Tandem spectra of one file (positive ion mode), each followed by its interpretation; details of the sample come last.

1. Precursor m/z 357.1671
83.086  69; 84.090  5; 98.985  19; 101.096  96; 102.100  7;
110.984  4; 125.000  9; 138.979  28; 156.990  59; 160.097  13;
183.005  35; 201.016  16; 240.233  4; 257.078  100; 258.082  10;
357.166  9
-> Likely formula C14H29O8P ([M+H]+, ion C14H30O8P+). Estimated probability 0.82. RT = 4.2 min.
Peak formulas, by exact mass: 357.166 C14H30O8P+ precursor; 257.078 C8H18O7P+; 201.016 C4H10O7P+; 183.005 C4H8O6P+; 156.990 C2H6O6P+; 138.979 C2H4O5P+; 125.000 C2H6O4P+; 110.984 CH4O4P+; 101.096 C6H13O+; 98.985 H4O4P+; 83.086 C6H11+

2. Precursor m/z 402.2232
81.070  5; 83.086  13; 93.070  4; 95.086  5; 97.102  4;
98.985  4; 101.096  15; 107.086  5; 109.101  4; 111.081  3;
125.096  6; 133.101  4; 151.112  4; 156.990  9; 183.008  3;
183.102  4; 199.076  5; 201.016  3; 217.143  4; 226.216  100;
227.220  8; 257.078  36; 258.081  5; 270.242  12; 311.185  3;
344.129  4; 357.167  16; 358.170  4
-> Precursor loses C2H7N to 357.167. Small ions: 125.096 C8H13O+, 101.096 C6H13O+, 83.086 C6H11+, 81.070 C6H9+. No formula scored well. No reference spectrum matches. RT = 4.2 min

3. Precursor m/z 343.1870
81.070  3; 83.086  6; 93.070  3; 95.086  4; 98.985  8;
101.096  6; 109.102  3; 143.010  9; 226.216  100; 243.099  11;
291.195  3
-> Ion formula probably C14H32O7P+. This scan alone may not settle the call. Some main peaks are unassigned, so the spectrum may be mixed. RT = 4.2 min

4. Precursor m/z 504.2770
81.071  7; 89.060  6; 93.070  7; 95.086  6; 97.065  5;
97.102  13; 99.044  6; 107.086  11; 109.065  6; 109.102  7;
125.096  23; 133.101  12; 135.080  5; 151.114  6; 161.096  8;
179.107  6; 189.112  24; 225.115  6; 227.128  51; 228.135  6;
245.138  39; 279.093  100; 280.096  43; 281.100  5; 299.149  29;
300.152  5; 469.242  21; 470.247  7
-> Precursor loses H2O + NH3 to 469.242. Small ions: 125.096 C8H13O+, 109.102 C8H13+, 109.065 C7H9O+, 107.086 C8H11+, 99.044 C5H7O2+, 97.102 C7H13+, 97.065 C6H9O+, 95.086 C7H11+, 93.070 C7H9+, 89.060 C4H9O2+, 81.071 C6H9+. No formula scored well. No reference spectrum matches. RT = 4.2 min

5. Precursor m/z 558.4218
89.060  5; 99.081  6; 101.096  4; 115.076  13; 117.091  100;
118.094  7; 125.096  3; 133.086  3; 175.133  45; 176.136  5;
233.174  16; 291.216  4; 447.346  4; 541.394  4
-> Tentatively PPG (9), CC(O)COC(C)COC(C)COC(C)COC(C)COC(C)COC(C)COC(C)COC(C)CO (C27H56O10, [M+NH4]+). Likely class: Organooxygen compounds. Estimated probability 0.65. RT = 4.2 min.
Peak formulas, by exact mass: 291.216 C15H31O5+; 233.174 C12H25O4+; 175.133 C9H19O3+; 117.091 C6H13O2+; 115.076 C6H11O2+; 99.081 C6H11O+; 89.060 C4H9O2+
Chance of each structure for C27H56O10 [M+NH4]+: PPG (9), CC(O)COC(C)COC(C)COC(C)COC(C)COC(C)COC(C)COC(C)COC(C)CO, p=0.65; something else, p=0.35

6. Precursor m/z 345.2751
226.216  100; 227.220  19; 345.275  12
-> Tentatively CCCCCCCCCCCC(=O)NCCN(CCO)CC(=O)O or a related isomer (C18H36N2O4, [M+H]+). Likely class: Carboxylic acids and derivatives. Estimated probability 0.64. RT = 4.2 min.
Peak formulas, by exact mass: 345.275 C18H37N2O4+ precursor; 226.216 C14H28NO+
Chance of each structure for C18H36N2O4 [M+H]+: CCCCCCCCCCCC(=O)NCCN(CCO)CC(=O)O, p=0.64; something else, p=0.36

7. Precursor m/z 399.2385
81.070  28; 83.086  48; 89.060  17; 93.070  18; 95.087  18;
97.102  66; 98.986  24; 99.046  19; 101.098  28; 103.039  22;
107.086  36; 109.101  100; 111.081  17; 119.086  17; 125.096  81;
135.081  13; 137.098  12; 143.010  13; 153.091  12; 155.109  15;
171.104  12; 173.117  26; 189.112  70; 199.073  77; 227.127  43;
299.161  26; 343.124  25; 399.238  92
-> Likely formula C21H34O7 ([M+H]+, ion C21H35O7+). Estimated probability 0.70. RT = 4.2 min.
Peak formulas, by exact mass: 399.238 C21H35O7+ precursor; 227.127 C12H19O4+; 189.112 C9H17O4+; 173.117 C9H17O3+; 153.091 C9H13O2+; 135.081 C9H11O+; 125.096 C8H13O+; 119.086 C9H11+; 111.081 C7H11O+; 109.101 C8H13+; 107.086 C8H11+; 103.039 C4H7O3+; 97.102 C7H13+; 93.070 C7H9+; 89.060 C4H9O2+; 83.086 C6H11+; 81.070 C6H9+

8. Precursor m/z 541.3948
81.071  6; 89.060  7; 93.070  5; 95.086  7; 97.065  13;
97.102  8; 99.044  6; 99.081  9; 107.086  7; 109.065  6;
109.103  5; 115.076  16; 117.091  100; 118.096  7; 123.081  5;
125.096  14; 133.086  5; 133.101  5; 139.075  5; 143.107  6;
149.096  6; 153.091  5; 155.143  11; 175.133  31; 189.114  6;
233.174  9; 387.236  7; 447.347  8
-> Tentatively PPG (9), CC(O)COC(C)COC(C)COC(C)COC(C)COC(C)COC(C)COC(C)COC(C)CO or a related isomer (C27H56O10, [M+H]+). Estimated probability 0.67. RT = 4.2 min.
Peak formulas, by exact mass: 233.174 C12H25O4+; 175.133 C9H19O3+; 155.143 C10H19O+; 153.091 C9H13O2+; 149.096 C10H13O+; 143.107 C8H15O2+; 139.075 C8H11O2+; 125.096 C8H13O+; 123.081 C8H11O+; 117.091 C6H13O2+; 115.076 C6H11O2+; 109.065 C7H9O+; 107.086 C8H11+; 99.081 C6H11O+; 99.044 C5H7O2+; 97.102 C7H13+; 97.065 C6H9O+; 95.086 C7H11+; 93.070 C7H9+; 89.060 C4H9O2+; 81.071 C6H9+
Chance of each structure for C27H56O10 [M+H]+: PPG (9), CC(O)COC(C)COC(C)COC(C)COC(C)COC(C)COC(C)COC(C)COC(C)CO, p=0.33; something else, p=0.67

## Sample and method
Sample origin: Homo sapiens
Mass spectrometer: Q Exactive
Preparation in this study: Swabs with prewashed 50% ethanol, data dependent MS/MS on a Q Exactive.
Material: skin or object surface swab
Extract: 50% ethanol swab
Study: MS Group 4 Person 4.1 through 4.4
